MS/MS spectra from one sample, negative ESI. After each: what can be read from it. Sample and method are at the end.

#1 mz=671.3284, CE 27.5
59.0138 / 86 [C2H3O2-]; 71.0138 / 35 [C3H3O2-]; 73.0295 / 58 [C3H5O2-]; 83.0137 / 26 [C4H3O2-]; 85.0294 / 27 [C4H5O2-]; 87.0450 / 24 [C4H7O2-]; 122.0374 / 473 [C7H6O2-•]; 139.1130 / 93 [C9H15O-]; 149.0611 / 84 [C9H9O2-]; 151.0765 / 48 [C9H11O2-]; 161.0971 / 22 [C11H13O-]; 179.1076 / 42 [C11H15O2-]; 181.1235 / 34 [C11H17O2-]; 183.1028 / 83 [C10H15O3-]; 191.0555 / 32; 191.1077 / 89 [C12H15O2-]; 217.1230 / 23; 225.1135 / 73 [C12H17O4-]; 235.1345 / 45 [C14H19O3-]; 243.1239 / 55 [C12H19O5-]; 251.1289 / 94 [C14H19O4-]; 265.1442 / 49; 282.1473 / 167 [C15H22O5-•]; 283.1550 / 408 [C15H23O5-]; 284.1595 / 22; 427.1980 / 41 [C21H31O9-]; 653.3191 / 28 [C33H49O13- (loss of H2O)]; 671.3284 / 1000 [C33H51O14- (precursor)]
Result: Tentative composition C33H51O14-. Confidence 0.59.

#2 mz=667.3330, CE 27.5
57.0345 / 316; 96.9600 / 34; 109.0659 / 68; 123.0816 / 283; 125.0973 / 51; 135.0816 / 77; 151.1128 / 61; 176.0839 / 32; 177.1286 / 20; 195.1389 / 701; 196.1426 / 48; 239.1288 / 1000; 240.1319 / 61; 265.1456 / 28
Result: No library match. No formula scored well. By mass alone: 151.1128 C10H15O-, 135.0816 C9H11O-, 125.0973 C8H13O-, 123.0816 C8H11O-, 109.0659 C7H9O-, 57.0345 C3H5O-.

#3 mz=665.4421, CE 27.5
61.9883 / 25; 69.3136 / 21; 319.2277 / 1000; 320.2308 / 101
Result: Tentative composition C41H61O7-.

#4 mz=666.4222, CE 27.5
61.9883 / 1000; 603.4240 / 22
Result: Tentative composition C36H60NO10-. Confidence 0.60.

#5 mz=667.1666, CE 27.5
59.0138 / 1000 [C2H3O2-]; 61.9882 / 21
Result: Tentative composition C33H31O15-. Confidence 0.62.

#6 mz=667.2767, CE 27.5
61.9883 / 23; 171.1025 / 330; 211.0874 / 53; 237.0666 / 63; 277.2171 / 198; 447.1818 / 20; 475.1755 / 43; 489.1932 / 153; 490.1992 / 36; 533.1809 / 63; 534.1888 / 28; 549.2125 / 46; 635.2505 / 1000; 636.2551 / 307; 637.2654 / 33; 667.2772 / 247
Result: Tentative composition C37H39N4O8-.

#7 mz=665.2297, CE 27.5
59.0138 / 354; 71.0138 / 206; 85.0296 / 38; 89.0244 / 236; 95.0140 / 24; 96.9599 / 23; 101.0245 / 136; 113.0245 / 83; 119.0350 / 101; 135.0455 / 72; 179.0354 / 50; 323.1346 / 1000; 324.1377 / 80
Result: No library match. No formula scored well. By mass alone: 113.0245 C5H5O3-, 101.0245 C4H5O3-, 89.0244 C3H5O3-, 71.0138 C3H3O2-, 59.0138 C2H3O2-. Possible markers: 89.0244 (lactate).

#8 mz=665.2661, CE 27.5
57.0344 / 42 [C3H5O-]; 59.0138 / 503 [C2H3O2-]; 71.0138 / 214 [C3H3O2-]; 85.0296 / 183 [C4H5O2-]; 87.0088 / 55 [C3H3O3-]; 89.0246 / 50 [C3H5O3-]; 95.0138 / 43 [C5H3O2-]; 96.9600 / 89; 99.0451 / 42 [C5H7O2-]; 101.0244 / 55 [C4H5O3-]; 113.0245 / 249 [C5H5O3-]; 146.0376 / 66; 164.0480 / 41; 165.1284 / 33; 179.0711 / 51 [C10H11O3-]; 189.1286 / 35; 207.1386 / 83; 209.1184 / 70 [C12H17O3-]; 263.0763 / 35; 281.0889 / 110 [C10H17O9-]; 343.1768 / 53 [C17H27O7-]; 485.1113 / 49; 501.1972 / 44; 533.2244 / 1000 [C24H37O13- (loss of C5H8O4)]; 534.2274 / 129; 561.2900 / 118; 579.3025 / 93; 665.2727 / 278 [C29H45O17- (precursor)]
Result: Likely formula C29H46O17 ([M-H]-, ion C29H45O17-). Confidence 0.89.

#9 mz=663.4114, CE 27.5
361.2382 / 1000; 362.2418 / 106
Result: Tentative composition C37H59O10-.

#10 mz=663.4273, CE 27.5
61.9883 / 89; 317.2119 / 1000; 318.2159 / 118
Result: Tentative composition C41H59O7-.

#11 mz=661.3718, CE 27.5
61.9882 / 25; 67.8936 / 24; 78.9590 / 393 [O3P-]; 96.9697 / 27; 111.8731 / 28; 152.9959 / 403 [C3H6O5P-]; 169.1232 / 89 [C10H17O2-]; 195.1024 / 63 [C11H15O3-]; 197.1183 / 937 [C11H17O3-]; 198.1223 / 52; 227.0322 / 41; 253.2171 / 294 [C16H29O2-]; 255.2327 / 200; 256.2368 / 36; 333.1093 / 37; 407.1466 / 50; 417.8852 / 25; 425.1580 / 1000; 426.1616 / 87; 636.9955 / 26; 661.3739 / 376 [C33H58O11P- (precursor)]
Result: Composition C33H58O11P-; not identified further. Class: Glycerophospholipids. Confidence 0.98.

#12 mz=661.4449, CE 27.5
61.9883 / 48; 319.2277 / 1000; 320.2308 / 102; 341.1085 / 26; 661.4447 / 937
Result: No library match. No formula scored well.

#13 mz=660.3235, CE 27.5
59.0138 / 852 [C2H3O2-]; 71.0138 / 135 [C3H3O2-]; 73.0295 / 136 [C3H5O2-]; 78.9589 / 21; 83.0137 / 37; 85.0294 / 42 [C4H5O2-]; 89.0242 / 65 [C3H5O3-]; 93.0346 / 27; 96.9600 / 31; 101.0245 / 141 [C4H5O3-]; 108.0217 / 24; 113.0244 / 74 [C5H5O3-]; 119.0350 / 32; 123.0816 / 124 [C8H11O-]; 152.0113 / 32; 155.1077 / 110 [C9H15O2-]; 157.0869 / 45 [C8H13O3-]; 167.0711 / 38; 191.0559 / 65 [C7H11O6-]; 200.1295 / 63 [C10H18NO3-]; 344.1710 / 45; 362.1809 / 30; 447.1139 / 33; 556.3127 / 29; 574.3220 / 34; 598.3210 / 46; 616.3328 / 1000; 617.3354 / 159
Result: Tentative composition C31H50NO14-. Confidence 0.63.

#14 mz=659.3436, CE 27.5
93.0345 / 32; 99.0452 / 349 [C5H7O2-]; 173.0456 / 23; 191.0559 / 66 [C7H11O6-]; 197.0975 / 21; 203.1077 / 82 [C13H15O2-]; 247.0976 / 125 [C14H15O4-]; 249.1494 / 1000 [C15H21O3-]; 250.1528 / 65; 259.0973 / 29; 277.1082 / 34
Result: Tentative composition C36H51O11-. Confidence 0.80.

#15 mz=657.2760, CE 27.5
93.0346 / 327 [C6H5O-]; 137.0244 / 1000 [C7H5O3-]; 138.0277 / 36; 149.0457 / 48 [C5H9O5-]; 269.0666 / 217 [C12H13O7-]
Result: Tentative composition C31H45O15-. Confidence 0.63.

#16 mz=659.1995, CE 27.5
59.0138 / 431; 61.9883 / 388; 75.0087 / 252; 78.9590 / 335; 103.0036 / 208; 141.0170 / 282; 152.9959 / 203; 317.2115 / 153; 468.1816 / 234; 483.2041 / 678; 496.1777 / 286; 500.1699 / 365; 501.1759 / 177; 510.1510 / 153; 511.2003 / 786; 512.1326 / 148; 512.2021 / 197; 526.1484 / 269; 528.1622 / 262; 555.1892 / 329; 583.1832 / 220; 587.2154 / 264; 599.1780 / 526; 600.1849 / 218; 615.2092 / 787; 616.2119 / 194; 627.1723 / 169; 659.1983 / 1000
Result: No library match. No formula scored well. By mass alone: 103.0036 C3H3O4-, 75.0087 C2H3O3-, 59.0138 C2H3O2-.

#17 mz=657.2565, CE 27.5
59.0138 / 35; 120.0454 / 24; 121.0537 / 29; 122.0612 / 64 [C7H8NO-]; 134.0610 / 25; 136.0768 / 125 [C8H10NO-]; 152.0718 / 30; 171.1180 / 25; 190.0506 / 25; 198.0925 / 21; 214.1238 / 122 [C14H16NO-]; 227.0833 / 26; 229.0982 / 53 [C13H13N2O2-]; 230.1188 / 40 [C14H16NO2-]; 241.0981 / 69 [C14H13N2O2-]; 242.1059 / 165 [C14H14N2O2-•]; 257.1294 / 909 [C15H17N2O2-]; 258.1330 / 54; 301.1192 / 1000; 302.1227 / 78; 355.1299 / 66 [C19H19N2O5-]
Result: Tentative composition C35H37N4O9-. Confidence 0.63.

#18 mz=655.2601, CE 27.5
60.9930 / 170 [CHO3-]; 88.9880 / 1000 [C2HO4-]; 299.2018 / 31; 521.2734 / 58
Result: Tentative composition C31H43O15-. Confidence 0.73.

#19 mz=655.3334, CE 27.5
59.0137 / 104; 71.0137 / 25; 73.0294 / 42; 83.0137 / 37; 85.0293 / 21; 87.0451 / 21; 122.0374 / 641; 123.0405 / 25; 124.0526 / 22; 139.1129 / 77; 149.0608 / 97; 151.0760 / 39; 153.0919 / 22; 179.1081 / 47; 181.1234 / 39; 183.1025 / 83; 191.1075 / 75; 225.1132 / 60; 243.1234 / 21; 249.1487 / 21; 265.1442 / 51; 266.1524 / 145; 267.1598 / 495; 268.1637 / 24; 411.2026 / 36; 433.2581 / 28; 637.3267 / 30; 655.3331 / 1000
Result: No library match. No formula scored well. By mass alone: 139.1129 C9H15O-, 83.0137 C4H3O2-, 73.0294 C3H5O2-, 59.0137 C2H3O2-.

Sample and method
Source given for the study: Helianthus annuus
Mass spectrometer: Q Exactive
Study: Reference metabolome of Helianthus annuus, several tissues, redundant spectra removed
